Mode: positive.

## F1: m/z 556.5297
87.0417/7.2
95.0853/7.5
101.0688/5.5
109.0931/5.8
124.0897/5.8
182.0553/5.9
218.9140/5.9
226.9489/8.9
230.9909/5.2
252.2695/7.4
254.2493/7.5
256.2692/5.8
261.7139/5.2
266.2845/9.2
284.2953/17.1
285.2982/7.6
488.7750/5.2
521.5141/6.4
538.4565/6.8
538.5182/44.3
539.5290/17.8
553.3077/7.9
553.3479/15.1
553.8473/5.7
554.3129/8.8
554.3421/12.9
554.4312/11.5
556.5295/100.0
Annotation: Tentatively the lipid Cer 34:0;O3 (C34H69NO4, [M+H]+). It comes off at 557 s.

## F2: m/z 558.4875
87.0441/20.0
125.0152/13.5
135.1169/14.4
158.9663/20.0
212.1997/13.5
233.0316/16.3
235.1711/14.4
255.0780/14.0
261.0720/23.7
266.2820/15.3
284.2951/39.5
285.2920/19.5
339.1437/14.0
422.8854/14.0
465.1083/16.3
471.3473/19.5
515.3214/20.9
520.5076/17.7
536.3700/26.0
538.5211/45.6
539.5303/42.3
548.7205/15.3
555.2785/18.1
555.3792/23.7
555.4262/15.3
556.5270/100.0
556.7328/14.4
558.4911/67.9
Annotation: Ion formula probably C34H65NNaO3+. This ion alone may not settle the call. Much of the strong signal is not assigned to this ion. It comes off at 559 s.

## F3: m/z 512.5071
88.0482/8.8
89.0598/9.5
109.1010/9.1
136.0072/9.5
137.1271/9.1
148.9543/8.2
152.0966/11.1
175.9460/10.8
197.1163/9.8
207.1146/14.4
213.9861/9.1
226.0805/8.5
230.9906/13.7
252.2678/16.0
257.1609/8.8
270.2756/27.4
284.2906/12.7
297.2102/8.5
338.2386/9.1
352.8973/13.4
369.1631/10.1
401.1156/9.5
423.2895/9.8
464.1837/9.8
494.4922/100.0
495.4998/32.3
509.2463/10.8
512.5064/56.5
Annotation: Likely formula C32H65NO3 ([M+H]+, ion C32H66NO3+). This scan alone may not settle the call. (p = 0.81). It comes off at 560 s.
Fragment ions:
- 109.1010 = C8H13+
- 252.2678 = C17H34N+
- 494.4922 = C32H64NO2+ loss of H2O
- 512.5064 = precursor

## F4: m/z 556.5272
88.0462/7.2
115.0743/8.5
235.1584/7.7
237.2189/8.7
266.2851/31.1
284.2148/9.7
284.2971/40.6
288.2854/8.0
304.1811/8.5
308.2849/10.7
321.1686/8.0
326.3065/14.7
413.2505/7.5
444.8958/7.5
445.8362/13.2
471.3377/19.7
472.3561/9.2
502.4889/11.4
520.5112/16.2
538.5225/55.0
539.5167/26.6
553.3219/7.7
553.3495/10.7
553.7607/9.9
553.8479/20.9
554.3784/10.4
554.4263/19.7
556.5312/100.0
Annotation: Tentatively the lipid Cer 34:0;O3 (C34H69NO4, [M+H]+). It comes off at 560 s.

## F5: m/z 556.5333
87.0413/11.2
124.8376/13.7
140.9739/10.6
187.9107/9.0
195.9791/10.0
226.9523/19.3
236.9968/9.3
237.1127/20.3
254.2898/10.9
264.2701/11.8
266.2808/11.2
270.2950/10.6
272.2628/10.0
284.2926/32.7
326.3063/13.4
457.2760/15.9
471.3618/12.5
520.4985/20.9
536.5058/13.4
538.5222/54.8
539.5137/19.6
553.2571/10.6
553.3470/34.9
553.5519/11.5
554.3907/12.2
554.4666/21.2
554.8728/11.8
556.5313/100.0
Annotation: Composition C34H70NO4+; not identified further. This scan alone may not settle the call. It comes off at 561 s.

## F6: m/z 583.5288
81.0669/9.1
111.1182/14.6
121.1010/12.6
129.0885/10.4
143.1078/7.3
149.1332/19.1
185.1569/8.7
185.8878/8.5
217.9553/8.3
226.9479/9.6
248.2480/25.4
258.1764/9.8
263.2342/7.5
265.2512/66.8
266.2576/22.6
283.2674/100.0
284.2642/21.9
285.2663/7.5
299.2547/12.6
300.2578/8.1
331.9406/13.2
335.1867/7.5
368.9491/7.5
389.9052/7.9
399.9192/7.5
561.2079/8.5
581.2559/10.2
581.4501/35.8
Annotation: Ion formula probably C36H71O5+. It comes off at 564 s.

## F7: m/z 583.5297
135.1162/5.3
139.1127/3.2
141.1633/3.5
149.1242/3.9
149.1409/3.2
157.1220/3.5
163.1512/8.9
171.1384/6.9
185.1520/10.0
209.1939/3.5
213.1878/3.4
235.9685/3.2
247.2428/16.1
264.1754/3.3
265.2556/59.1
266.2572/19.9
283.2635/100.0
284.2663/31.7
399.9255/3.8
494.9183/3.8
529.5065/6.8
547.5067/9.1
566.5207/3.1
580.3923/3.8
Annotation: Composition C36H71O5+; not identified further. This scan alone may not settle the call. (p = 0.95). It comes off at 564 s.
Possible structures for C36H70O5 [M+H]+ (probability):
- 12-(12-hydroxyoctadecanoyloxy)octadecanoic acid, CCCCCCC(O)CCCCCCCCCCC(=O)OC(CCCCCC)CCCCCCCCCCC(=O)O (7%)
- 12-(7-hydroxyoctadecanoyloxy)octadecanoic acid, CCCCCCCCCCCC(O)CCCCCC(=O)OC(CCCCCC)CCCCCCCCCCC(=O)O (3%)
- none of these (90%)
Fragment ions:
- 135.1162 = C10H15+
- 171.1384 = C10H19O2+
- 247.2428 = C18H31+
- 283.2635 = C18H35O2+
- 547.5067 = C36H67O3+ loss of 2 H2O

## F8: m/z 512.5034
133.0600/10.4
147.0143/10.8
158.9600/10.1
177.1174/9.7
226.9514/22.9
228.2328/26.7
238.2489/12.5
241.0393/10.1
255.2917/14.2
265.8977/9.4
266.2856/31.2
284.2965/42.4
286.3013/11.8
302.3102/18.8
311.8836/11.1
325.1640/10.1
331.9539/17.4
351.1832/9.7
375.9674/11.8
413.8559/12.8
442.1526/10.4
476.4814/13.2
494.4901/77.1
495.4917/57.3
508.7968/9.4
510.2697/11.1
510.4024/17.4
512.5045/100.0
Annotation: Likely formula C32H65NO3 ([M+H]+, ion C32H66NO3+). It comes off at 565 s.

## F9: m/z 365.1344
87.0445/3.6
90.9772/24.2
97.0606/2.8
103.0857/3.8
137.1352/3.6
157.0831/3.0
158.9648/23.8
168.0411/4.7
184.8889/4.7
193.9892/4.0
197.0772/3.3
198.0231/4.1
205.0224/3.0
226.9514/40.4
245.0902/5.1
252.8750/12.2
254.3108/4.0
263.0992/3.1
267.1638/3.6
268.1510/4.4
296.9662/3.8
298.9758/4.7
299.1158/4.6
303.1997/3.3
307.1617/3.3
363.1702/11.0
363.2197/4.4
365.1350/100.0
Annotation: Ion formula probably C20H22NaO5+. This scan alone may not settle the call. It comes off at 566 s.

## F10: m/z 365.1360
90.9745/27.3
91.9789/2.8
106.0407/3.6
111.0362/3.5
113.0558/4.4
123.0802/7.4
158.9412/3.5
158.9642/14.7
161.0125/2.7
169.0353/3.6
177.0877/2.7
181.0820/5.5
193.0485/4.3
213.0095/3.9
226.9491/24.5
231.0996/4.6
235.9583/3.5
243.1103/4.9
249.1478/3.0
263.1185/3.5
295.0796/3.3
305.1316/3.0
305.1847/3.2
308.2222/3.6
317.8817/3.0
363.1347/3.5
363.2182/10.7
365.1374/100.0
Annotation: Ion formula probably C20H22NaO5+. This scan alone may not settle the call. It comes off at 568 s.

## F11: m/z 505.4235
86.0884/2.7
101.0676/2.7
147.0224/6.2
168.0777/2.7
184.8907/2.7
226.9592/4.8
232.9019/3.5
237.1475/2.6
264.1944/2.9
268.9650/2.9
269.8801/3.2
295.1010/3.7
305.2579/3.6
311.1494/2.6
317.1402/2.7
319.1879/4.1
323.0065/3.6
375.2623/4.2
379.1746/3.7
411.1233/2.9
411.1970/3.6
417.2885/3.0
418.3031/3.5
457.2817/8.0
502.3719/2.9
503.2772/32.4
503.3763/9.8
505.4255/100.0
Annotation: Composition C30H58NaO4+; not identified further. This ion alone may not settle the call. It comes off at 570 s.

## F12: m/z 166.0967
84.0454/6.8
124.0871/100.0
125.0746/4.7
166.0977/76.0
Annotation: Likely formula C8H11N3O ([M+H]+, ion C8H12N3O+). (p = 0.89). It comes off at 571 s.
Possible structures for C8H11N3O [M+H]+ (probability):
- CC(=O)Nc1ccc(C)c(N)n1 (in silico) (8%)
- CC(=O)Nc1cc(C)cc(N)n1 (in silico) (4%)
- CC(=O)Nc1nc(N)ccc1C (in silico) (3%)
- none of these (85%)
Fragment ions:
- 84.0454 = C4H6NO+ loss of C4H6N2
- 124.0871 = C6H10N3+ loss of C2H2O
- 166.0977 = precursor

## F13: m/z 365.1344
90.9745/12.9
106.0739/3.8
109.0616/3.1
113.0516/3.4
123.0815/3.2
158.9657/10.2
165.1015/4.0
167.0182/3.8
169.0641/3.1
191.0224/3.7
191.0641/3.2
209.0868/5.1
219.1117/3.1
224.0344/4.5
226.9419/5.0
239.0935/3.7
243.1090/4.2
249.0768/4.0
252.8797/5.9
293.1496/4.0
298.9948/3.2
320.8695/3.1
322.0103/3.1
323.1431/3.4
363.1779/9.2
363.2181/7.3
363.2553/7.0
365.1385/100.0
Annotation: Ion formula probably C20H22NaO5+. This scan alone may not settle the call. It comes off at 572 s.

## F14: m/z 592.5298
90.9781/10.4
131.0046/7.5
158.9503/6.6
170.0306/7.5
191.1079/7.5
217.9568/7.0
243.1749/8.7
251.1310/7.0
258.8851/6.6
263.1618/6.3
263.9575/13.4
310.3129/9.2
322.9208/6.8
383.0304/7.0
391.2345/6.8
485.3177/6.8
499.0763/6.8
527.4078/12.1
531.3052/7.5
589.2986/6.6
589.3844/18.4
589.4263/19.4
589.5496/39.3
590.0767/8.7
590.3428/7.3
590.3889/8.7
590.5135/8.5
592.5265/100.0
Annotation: Ion formula probably C37H70NO4+. This scan alone may not settle the call. Much of the strong signal is not assigned to this ion. It comes off at 573 s.

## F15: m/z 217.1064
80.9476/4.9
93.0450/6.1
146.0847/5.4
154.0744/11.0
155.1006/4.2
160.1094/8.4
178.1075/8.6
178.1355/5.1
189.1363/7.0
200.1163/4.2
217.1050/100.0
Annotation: Likely inorganic or metal-containing ion. This scan alone may not settle the call. (p = 0.64). It comes off at 574 s.

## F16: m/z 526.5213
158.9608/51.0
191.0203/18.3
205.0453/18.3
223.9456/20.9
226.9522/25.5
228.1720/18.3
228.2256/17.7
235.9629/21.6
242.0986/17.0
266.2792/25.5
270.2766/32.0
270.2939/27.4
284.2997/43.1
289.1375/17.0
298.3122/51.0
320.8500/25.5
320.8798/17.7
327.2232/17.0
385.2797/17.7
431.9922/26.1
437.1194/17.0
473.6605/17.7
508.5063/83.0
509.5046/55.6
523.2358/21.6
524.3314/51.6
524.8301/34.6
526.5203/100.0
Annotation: Tentatively the lipid Cer 33:0;O2 (C33H67NO3, [M+H]+). Much of the strong signal is not assigned to this ion. It comes off at 576 s.

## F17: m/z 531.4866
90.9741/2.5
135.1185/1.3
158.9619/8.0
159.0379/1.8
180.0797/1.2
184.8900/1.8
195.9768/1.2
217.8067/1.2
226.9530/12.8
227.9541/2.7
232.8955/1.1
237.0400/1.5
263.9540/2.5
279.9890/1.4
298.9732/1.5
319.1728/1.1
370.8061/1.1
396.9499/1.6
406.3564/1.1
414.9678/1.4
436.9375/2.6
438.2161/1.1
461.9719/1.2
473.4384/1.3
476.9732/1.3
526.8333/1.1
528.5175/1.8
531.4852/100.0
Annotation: Composition C32H64N2NaO2+; not identified further. This ion alone may not settle the call. It comes off at 577 s.

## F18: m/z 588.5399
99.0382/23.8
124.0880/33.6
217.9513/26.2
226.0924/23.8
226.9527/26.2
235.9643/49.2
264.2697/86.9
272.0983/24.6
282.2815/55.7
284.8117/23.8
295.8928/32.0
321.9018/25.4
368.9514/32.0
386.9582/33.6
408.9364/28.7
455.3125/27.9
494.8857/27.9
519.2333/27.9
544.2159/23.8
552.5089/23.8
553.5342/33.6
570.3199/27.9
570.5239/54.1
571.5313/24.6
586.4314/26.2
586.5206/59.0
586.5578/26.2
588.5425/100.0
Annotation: Ion formula probably C38H70NO3+. This scan alone may not settle the call. It comes off at 578 s.

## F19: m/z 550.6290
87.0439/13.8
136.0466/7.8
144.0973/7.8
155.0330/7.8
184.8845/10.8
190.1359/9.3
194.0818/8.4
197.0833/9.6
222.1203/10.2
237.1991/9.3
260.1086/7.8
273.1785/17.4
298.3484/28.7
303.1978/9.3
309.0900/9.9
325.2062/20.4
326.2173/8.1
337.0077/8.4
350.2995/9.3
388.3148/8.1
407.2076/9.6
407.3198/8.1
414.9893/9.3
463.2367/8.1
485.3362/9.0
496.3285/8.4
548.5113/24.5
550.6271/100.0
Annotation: Ion formula probably C38H80N+. It comes off at 579 s.

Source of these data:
Sample origin: Homo sapiens
Mass spectrometer: impact
Run details: material: feces; clinical group: healthy; time: day 18; extract: ethanol-water (9:1); method: C18 reverse phase, ESI positive, Maxis Impact HD
Study: Malawi Legume Study
Tags: Stool, metabolomics
Accession: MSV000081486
